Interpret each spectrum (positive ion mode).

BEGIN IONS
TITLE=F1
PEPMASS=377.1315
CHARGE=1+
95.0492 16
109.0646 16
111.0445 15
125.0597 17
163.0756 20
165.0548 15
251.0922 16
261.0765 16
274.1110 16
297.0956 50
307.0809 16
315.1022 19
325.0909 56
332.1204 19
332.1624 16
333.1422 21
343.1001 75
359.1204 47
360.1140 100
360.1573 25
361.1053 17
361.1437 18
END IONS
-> Low-mass fragments fit 125.0597 C7H9O2+, 111.0445 C6H7O2+, 95.0492 C6H7O+. No confident formula. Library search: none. Eluted at 1.4 min.

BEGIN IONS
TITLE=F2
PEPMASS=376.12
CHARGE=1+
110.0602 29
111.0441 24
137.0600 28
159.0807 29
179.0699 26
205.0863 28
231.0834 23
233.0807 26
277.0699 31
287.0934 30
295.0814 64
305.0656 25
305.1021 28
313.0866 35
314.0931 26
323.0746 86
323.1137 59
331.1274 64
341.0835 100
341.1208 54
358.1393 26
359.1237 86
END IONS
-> Low-mass fragments fit 111.0441 C6H7O2+, 110.0602 C6H8NO+. No confident formula. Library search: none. Eluted at 1.2 min.

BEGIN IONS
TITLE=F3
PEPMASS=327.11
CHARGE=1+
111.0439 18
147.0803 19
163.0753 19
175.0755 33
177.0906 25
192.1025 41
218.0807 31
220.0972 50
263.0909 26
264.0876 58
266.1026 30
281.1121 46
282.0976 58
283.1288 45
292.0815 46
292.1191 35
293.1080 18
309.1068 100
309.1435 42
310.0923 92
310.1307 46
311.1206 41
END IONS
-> No confident formula. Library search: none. Eluted at 1.3 min.

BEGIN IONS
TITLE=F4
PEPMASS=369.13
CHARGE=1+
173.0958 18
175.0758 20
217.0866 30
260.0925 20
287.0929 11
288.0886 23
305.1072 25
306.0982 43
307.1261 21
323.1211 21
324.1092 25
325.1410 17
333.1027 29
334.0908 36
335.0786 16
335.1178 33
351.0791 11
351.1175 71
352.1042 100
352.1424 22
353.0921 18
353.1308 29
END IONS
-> No confident formula. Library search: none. Eluted at 1.4 min.

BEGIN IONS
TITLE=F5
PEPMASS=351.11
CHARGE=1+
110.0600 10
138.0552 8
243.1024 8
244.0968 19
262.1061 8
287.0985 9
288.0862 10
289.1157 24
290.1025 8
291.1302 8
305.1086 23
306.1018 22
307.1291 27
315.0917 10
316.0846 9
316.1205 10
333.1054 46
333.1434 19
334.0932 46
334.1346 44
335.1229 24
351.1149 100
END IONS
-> Low-mass fragments fit 138.0552 C7H8NO2+, 110.0600 C6H8NO+. No confident formula. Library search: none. Eluted at 1.4 min.

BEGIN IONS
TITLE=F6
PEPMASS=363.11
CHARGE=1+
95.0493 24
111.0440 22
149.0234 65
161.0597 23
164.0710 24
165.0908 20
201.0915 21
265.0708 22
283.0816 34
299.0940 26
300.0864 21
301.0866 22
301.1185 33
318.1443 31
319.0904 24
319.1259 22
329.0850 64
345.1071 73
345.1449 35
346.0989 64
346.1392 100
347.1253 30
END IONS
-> Low-mass fragments fit 95.0493 C6H7O+. No confident formula. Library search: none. Eluted at 1.4 min.

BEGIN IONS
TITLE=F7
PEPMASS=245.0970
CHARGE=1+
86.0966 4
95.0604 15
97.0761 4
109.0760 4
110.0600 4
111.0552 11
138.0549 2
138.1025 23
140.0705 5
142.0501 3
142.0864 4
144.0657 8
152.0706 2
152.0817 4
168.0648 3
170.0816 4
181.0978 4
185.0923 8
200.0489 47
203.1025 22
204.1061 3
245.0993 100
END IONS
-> Low-mass fragments fit 170.0816 C8H12NO3+, 144.0657 C6H10NO3+, 142.0864 C7H12NO2+, 142.0501 C6H8NO3+, 111.0552 C5H7N2O+, 110.0600 C6H8NO+, 109.0760 C6H9N2+, 97.0761 C5H9N2+, 95.0604 C5H7N2+, 86.0966 C5H12N+. No confident formula. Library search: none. Eluted at 1.5 min.

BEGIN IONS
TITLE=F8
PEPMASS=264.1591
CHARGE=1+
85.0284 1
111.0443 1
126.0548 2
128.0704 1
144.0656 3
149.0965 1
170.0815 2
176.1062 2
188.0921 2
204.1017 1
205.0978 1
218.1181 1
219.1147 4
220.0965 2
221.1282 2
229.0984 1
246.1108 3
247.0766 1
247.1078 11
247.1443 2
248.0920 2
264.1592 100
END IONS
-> Low-mass fragments fit 170.0815 C8H12NO3+, 149.0965 C10H13O+, 144.0656 C6H10NO3+, 111.0443 C6H7O2+, 85.0284 C4H5O2+. No confident formula. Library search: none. Eluted at 1.4 min.

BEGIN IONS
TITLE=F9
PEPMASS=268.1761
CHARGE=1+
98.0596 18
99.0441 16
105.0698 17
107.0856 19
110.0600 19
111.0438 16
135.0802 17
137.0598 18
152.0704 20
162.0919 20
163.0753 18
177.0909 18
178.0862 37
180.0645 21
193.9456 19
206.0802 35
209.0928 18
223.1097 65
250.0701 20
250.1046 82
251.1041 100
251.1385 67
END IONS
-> No confident formula. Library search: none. Eluted at 1.2 min.

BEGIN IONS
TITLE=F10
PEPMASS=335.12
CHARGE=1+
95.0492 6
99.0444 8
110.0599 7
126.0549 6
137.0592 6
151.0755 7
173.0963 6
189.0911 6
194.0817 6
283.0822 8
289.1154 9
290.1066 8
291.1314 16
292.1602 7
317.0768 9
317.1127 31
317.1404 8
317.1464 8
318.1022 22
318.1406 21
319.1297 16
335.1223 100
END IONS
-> Low-mass fragments fit 126.0549 C6H8NO2+, 99.0444 C5H7O2+, 95.0492 C6H7O+. No confident formula. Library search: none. Eluted at 1.3 min.

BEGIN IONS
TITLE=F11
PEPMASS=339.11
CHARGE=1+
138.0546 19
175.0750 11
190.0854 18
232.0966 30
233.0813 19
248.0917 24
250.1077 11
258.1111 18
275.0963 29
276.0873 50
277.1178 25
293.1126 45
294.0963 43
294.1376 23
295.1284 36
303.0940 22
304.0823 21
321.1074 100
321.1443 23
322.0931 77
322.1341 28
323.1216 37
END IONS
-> No confident formula. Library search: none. Eluted at 1.3 min.

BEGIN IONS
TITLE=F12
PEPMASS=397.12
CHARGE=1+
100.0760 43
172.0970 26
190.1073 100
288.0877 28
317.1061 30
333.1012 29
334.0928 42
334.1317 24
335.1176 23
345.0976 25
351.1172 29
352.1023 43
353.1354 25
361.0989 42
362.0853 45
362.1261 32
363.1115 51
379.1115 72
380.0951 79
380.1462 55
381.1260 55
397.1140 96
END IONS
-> Low-mass fragments fit 172.0970 C8H14NO3+, 100.0760 C5H10NO+. No confident formula. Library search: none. Eluted at 1.3 min.

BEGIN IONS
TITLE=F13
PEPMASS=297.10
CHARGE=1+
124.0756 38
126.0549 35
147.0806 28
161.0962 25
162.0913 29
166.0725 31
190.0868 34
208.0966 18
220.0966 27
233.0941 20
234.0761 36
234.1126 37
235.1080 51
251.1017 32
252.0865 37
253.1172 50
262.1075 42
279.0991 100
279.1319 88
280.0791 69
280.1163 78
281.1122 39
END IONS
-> Low-mass fragments fit 126.0549 C6H8NO2+. No confident formula. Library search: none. Eluted at 1.4 min.

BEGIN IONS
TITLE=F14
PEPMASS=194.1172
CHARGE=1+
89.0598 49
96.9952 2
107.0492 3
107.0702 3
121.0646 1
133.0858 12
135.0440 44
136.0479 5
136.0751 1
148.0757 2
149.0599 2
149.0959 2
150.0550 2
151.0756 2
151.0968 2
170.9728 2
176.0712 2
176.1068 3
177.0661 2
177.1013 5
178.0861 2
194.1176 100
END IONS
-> Low-mass fragments fit 107.0492 C7H7O+, 89.0598 C4H9O2+. Commonly read as 89.0598 (polyethylene glycol unit), though other structures fit. No confident formula. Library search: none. Eluted at 1.3 min.

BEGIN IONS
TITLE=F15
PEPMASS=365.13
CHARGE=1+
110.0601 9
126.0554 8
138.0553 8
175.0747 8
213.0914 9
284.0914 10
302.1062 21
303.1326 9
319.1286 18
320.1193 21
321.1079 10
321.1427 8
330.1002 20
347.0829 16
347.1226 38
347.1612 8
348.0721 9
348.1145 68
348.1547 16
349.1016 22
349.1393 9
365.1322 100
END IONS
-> Low-mass fragments fit 138.0553 C7H8NO2+, 126.0554 C6H8NO2+, 110.0601 C6H8NO+. No confident formula. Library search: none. Eluted at 1.3 min.

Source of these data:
Source given for the study: environmental samples
MS platform: Q Exactive
Preparation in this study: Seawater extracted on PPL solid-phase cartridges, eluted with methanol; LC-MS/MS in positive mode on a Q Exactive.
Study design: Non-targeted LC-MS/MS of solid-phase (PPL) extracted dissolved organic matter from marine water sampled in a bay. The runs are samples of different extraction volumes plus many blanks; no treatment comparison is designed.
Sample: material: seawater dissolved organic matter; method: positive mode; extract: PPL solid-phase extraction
Title: Marine DOM Hawaii K-Bay Survey
